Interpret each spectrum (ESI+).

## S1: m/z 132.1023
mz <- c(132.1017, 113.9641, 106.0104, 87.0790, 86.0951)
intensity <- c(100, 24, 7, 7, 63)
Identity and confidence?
Ion formula C6H14NO2+; adduct and structure open. This scan alone may not settle the call. Observed at 179 s.

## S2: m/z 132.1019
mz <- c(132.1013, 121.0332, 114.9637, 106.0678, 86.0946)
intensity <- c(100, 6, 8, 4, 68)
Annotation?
Ion formula C6H14NO2+; adduct and structure open. Observed at 176 s.

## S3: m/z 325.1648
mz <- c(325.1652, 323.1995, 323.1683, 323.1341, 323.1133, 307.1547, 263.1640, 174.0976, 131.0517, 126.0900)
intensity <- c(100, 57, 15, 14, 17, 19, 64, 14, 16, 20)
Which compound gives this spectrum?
Tentative composition C15H26NaO6+. This ion alone may not settle the call. Observed at 173 s.

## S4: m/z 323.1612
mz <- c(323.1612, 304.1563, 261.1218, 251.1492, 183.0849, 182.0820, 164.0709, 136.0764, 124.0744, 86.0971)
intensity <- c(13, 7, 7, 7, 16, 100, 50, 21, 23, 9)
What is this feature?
Tentative composition C16H23N2O5+. This scan alone may not settle the call. Observed at 166 s.
Peak formulas, by exact mass: 86.0971: C5H12N+ | 136.0764: C8H10NO+ | 164.0709: C9H10NO2+ | 182.0820: C9H12NO3+ | 323.1612: C16H23N2O5+ precursor

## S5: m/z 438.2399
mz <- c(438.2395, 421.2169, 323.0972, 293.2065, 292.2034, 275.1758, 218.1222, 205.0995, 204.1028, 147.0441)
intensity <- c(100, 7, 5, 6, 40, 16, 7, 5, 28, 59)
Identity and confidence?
[M+H]+ of C25H31N3O4, probably Dicoumaroyl Spermidine, O=C(C=Cc1ccc(O)cc1)NCCCCNCCCNC(=O)C=Cc1ccc(O)cc1. Observed at 174 s.
Peak formulas, by exact mass: 147.0441: C9H7O2+ coumaroyl acylium | 204.1028: C12H14NO2+ (*CCCNC(=O)C=Cc1ccc(O)cc1) | 275.1758: C16H23N2O2+ | 292.2034: C16H26N3O2+ | 438.2395: C25H32N3O4+ precursor
Ranked candidates for C25H31N3O4 [M+H]+: Dicoumaroyl Spermidine, O=C(C=Cc1ccc(O)cc1)NCCCCNCCCNC(=O)C=Cc1ccc(O)cc1 (0.74) | O=C1CC(c2ccc(O)cc2)NCCCN(C(=O)C=Cc2ccc(O)cc2)CCCCN1 (0.07) | something else (0.19)

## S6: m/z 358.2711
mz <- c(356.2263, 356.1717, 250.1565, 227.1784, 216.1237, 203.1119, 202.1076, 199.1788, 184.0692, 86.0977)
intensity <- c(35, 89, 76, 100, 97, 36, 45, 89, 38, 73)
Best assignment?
Tentative composition C18H36N3O4+. Observed at 188 s.

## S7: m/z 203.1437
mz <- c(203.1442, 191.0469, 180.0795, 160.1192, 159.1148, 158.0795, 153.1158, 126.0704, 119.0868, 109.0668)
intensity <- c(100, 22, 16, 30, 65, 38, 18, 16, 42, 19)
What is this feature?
Ion formula C14H19O+; adduct and structure open. This scan alone may not settle the call. Much of the strong signal is not assigned to this ion. Observed at 174 s.

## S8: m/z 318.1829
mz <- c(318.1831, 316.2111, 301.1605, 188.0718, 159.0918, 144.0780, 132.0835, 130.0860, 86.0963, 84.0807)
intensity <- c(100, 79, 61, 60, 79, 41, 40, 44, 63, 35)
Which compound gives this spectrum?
C17H24N3O3+; most likely C17H23N3O3 as [M+H]+. No structure assigned. Observed at 164 s.

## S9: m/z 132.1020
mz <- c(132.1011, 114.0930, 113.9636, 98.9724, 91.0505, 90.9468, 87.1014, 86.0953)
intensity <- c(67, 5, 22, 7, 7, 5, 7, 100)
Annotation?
Ion formula C6H14NO2+; adduct and structure open. This scan alone may not settle the call. Observed at 180 s.

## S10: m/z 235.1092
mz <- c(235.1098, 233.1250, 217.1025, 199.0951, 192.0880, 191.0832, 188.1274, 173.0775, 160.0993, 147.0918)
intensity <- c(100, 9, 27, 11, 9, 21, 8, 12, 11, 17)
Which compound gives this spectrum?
Ion formula C12H15N2O3+; adduct and structure open. This scan alone may not settle the call. Observed at 170 s.

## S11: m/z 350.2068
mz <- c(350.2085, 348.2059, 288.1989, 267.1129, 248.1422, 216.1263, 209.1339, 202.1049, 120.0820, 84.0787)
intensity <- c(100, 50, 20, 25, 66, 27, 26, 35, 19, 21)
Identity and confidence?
Ion formula C18H28N3O4+; adduct and structure open. This scan alone may not settle the call. Observed at 168 s.

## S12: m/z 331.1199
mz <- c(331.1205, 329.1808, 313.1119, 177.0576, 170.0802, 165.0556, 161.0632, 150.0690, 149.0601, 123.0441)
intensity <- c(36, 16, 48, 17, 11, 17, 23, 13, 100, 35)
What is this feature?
C18H19O6+; most likely C18H18O6 as [M+H]+. No structure assigned. This scan alone may not settle the call. Observed at 173 s.
Peak formulas, by exact mass: 123.0441: C7H7O2+ | 149.0601: C9H9O2+ | 150.0690: C9H10O2+• | 165.0556: C9H9O3+ | 331.1205: C18H19O6+ precursor

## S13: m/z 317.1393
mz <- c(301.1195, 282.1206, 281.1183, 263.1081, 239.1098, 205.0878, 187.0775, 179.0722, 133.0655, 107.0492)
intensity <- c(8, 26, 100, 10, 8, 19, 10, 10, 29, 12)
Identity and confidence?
C18H21O5+; most likely C18H20O5 as [M+H]+. No structure assigned. This scan alone may not settle the call. Observed at 192 s.
Peak formulas, by exact mass: 107.0492: C7H7O+ | 133.0655: C9H9O+ | 205.0878: C12H13O3+ | 263.1081: C18H15O2+ loss of 3 H2O | 281.1183: C18H17O3+ loss of 2 H2O

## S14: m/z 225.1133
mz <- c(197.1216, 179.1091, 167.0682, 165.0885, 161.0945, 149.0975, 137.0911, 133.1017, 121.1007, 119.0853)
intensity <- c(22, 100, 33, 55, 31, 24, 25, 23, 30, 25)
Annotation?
Tentative composition C12H17O4+. Observed at 162 s.

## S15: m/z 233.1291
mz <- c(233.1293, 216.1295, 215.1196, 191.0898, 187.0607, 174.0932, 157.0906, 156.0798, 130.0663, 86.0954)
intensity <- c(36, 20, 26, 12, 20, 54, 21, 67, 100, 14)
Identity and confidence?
Ion formula C13H17N2O2+; adduct and structure open. This scan alone may not settle the call. Observed at 163 s.

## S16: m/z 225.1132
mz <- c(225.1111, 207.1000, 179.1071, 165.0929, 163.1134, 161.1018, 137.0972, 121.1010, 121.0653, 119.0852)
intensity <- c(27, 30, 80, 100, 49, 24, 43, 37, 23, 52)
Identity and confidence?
Precursor loses CH2O2 to 179.1071, C2H4O2 to 165.0929. Low-mass fragments fit 137.0972 C9H13O+, 121.1010 C9H13+, 119.0852 C9H11+. Observed at 161 s.

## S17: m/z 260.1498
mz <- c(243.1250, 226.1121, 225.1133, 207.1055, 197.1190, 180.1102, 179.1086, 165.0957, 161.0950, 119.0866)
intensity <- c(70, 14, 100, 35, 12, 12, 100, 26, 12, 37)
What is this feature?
Ion formula C12H22NO5+; adduct and structure open. Observed at 160 s.

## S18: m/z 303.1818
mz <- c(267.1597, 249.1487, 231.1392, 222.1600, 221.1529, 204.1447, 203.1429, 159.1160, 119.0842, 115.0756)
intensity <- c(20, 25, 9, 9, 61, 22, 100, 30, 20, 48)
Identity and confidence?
C15H27O6+; most likely C15H26O6 as [M+H]+. No structure assigned. Observed at 175 s.
Peak formulas, by exact mass: 115.0756: C6H11O2+ | 203.1429: C14H19O+ | 231.1392: C15H19O2+ loss of H8O4 | 249.1487: C15H21O3+ loss of 3 H2O | 267.1597: C15H23O4+ loss of 2 H2O

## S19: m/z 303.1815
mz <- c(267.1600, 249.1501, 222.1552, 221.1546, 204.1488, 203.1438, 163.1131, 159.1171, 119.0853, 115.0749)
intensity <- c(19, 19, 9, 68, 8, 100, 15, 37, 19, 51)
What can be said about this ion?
C15H27O6+; most likely C15H26O6 as [M+H]+. No structure assigned. Observed at 174 s.
Peak formulas, by exact mass: 115.0749: C6H11O2+ | 119.0853: C9H11+ | 159.1171: C12H15+ | 163.1131: C11H15O+ | 203.1438: C14H19O+ | 221.1546: C14H21O2+ loss of CH6O4 | 249.1501: C15H21O3+ loss of 3 H2O | 267.1600: C15H23O4+ loss of 2 H2O

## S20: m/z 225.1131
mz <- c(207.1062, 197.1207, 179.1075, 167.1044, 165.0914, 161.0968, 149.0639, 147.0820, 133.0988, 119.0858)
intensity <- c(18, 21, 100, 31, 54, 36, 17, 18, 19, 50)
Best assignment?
Ion formula C12H17O4+; adduct and structure open. This scan alone may not settle the call. Observed at 160 s.
Peak formulas, by exact mass: 119.0858: C9H11+ | 147.0820: C10H11O+ loss of C2H6O3 | 161.0968: C11H13O+ loss of CH2O2 + H2O | 165.0914: C10H13O2+ loss of C2H4O2 | 179.1075: C11H15O2+ loss of CH2O2

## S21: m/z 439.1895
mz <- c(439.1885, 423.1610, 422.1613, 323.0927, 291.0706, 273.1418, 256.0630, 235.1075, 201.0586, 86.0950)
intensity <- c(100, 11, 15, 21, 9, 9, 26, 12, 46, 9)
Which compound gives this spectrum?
Tentative composition C24H27N2O6+. This scan alone may not settle the call. Observed at 171 s.

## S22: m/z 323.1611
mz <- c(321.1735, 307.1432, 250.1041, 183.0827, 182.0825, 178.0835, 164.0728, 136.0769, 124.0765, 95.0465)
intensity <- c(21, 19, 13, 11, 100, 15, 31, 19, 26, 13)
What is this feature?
C16H23N2O5+; most likely C16H22N2O5 as [M+H]+. No structure assigned. Observed at 168 s.
Peak formulas, by exact mass: 124.0765: C7H10NO+ | 136.0769: C8H10NO+ | 182.0825: C9H12NO3+ | 307.1432: C16H21NO5+•

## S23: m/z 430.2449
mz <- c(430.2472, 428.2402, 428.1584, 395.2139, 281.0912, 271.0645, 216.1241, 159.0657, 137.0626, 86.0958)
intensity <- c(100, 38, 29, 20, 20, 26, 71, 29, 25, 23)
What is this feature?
Tentative composition C21H36NO8+. This scan alone may not settle the call. Observed at 183 s.

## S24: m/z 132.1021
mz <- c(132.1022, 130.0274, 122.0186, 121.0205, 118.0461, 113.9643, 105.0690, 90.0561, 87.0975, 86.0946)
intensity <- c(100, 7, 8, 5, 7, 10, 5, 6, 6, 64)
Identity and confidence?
Ion formula C6H14NO2+; adduct and structure open. This scan alone may not settle the call. Observed at 161 s.

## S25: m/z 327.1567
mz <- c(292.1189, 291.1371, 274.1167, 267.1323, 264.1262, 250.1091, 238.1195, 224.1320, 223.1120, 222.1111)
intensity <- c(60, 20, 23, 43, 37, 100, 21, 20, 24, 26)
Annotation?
Tentative composition C15H23N2O6+. This scan alone may not settle the call. Observed at 168 s.

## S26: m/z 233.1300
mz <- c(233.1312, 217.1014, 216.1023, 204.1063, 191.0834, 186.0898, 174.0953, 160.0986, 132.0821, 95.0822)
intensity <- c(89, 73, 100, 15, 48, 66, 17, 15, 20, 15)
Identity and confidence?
Precursor loses C3H6 to 191.0834. Low-mass fragments fit 132.0821 C9H10N+. Observed at 171 s.

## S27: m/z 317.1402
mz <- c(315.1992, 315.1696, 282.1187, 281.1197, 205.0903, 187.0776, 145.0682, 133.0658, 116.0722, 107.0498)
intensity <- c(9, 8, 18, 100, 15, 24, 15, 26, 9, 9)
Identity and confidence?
Tentative composition C18H21O5+. This scan alone may not settle the call. Observed at 191 s.
Peak formulas, by exact mass: 107.0498: C7H7O+ | 133.0658: C9H9O+ | 281.1197: C18H17O3+ loss of 2 H2O

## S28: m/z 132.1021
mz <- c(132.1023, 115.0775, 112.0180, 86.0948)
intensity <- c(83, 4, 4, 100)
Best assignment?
Ion formula C6H14NO2+; adduct and structure open. Observed at 170 s.

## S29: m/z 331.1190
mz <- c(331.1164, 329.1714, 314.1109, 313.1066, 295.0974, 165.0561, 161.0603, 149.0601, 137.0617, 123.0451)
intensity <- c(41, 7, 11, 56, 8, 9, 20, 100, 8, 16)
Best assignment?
C18H19O6+; most likely C18H18O6 as [M+H]+. No structure assigned. Observed at 171 s.
Peak formulas, by exact mass: 123.0451: C7H7O2+ | 149.0601: C9H9O2+ | 161.0603: C10H9O2+ | 165.0561: C9H9O3+ | 295.0974: C18H15O4+ loss of 2 H2O | 313.1066: C18H17O5+ loss of H2O | 331.1164: C18H19O6+ precursor

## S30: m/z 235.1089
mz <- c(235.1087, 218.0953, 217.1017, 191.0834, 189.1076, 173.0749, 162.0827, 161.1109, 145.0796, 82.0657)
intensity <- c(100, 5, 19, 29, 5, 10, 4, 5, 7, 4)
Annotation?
C12H15N2O3+; most likely C12H14N2O3 as [M+H]+. No structure assigned. Observed at 168 s.

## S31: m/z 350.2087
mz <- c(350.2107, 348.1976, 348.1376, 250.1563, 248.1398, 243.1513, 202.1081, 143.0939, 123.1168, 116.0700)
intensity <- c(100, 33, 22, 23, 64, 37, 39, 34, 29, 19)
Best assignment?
C18H28N3O4+; most likely C18H27N3O4 as [M+H]+. No structure assigned. This scan alone may not settle the call. Observed at 165 s.
Peak formulas, by exact mass: 116.0700: C5H10NO2+ | 123.1168: C9H15+ | 202.1081: C9H16NO4+ | 243.1513: C15H19N2O+ | 248.1398: C13H18N3O2+ | 250.1563: C13H20N3O2+ | 350.2107: C18H28N3O4+ precursor
Ranked candidates for C18H27N3O4 [M+H]+: Leu-Ala-Phe, CC(C)CC(N)C(=O)NC(C)C(=O)NC(Cc1ccccc1)C(=O)O (0.11) | Ala-Leu-Phe, CC(C)CC(NC(=O)C(C)N)C(=O)NC(Cc1ccccc1)C(=O)O (0.08) | Ala-Ile-Phe, CCC(C)C(NC(=O)C(C)N)C(=O)NC(Cc1ccccc1)C(=O)O (0.08) | Ile-Ala-Phe, CCC(C)C(N)C(=O)NC(C)C(=O)NC(Cc1ccccc1)C(=O)O (0.07) | something else (0.66)

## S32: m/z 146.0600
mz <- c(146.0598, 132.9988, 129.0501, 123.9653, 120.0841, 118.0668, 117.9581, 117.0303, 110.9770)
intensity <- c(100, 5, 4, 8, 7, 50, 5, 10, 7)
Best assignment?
Ion formula C9H8NO+; adduct and structure open. This scan alone may not settle the call. Observed at 179 s.

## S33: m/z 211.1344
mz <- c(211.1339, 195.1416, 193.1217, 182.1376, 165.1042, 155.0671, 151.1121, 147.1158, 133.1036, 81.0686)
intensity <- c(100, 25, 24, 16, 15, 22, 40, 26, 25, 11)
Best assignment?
Ion formula C12H19O3+; adduct and structure open. Observed at 161 s.

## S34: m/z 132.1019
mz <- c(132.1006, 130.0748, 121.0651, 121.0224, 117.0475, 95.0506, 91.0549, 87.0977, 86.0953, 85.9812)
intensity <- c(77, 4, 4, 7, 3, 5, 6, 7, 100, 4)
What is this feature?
Precursor loses CH2O2 to 86.0953. Observed at 159 s.

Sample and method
Organism or sample type: Mus musculus
MS platform: maXis
Method: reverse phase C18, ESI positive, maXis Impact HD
Health: NASH, CD8KO
Material: feces
Treatment: normal chow diet
Extract: ethanol-water (9:1)
Strain: C57Bl/6
Antibiotics: none
Genotype: Cd8a knockout
Time: 6 months
Dataset: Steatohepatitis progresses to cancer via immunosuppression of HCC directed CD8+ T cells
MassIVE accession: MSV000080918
